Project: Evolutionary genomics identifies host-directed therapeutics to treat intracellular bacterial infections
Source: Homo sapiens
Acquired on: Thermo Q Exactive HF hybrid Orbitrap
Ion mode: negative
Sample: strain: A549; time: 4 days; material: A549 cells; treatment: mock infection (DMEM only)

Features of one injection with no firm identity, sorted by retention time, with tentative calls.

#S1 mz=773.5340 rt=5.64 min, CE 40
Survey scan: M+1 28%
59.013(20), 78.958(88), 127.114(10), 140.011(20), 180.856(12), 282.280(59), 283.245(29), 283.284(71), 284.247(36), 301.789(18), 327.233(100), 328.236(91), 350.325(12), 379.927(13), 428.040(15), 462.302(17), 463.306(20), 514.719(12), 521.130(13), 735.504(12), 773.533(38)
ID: Composition C45H75NO7P-; not identified further. What was isolated is the M+1 isotope of that ion.

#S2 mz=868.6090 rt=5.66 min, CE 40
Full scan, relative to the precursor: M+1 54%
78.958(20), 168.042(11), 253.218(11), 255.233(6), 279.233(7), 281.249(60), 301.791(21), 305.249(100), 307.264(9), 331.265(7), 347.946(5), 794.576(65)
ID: Tentatively the lipid PC 38:4 (C46H84NO8P, [M+CH3COO]-). Confidence 0.55.
Fragment ions: m/z 168.042 C4H11NO4P-; m/z 253.218 C16H29O2-; m/z 255.233 C16H31O2-; m/z 279.233 C18H31O2-; m/z 281.249 C18H33O2-; m/z 305.249 C20H33O2-; m/z 307.264 C20H35O2-

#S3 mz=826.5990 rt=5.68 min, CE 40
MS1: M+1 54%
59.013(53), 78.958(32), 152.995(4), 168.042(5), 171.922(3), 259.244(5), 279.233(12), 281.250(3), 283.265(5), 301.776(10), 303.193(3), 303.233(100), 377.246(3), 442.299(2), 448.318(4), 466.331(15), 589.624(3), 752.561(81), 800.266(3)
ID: Likely formula C44H82NO7P ([M+CH3COO]-, ion C46H85NO9P-).
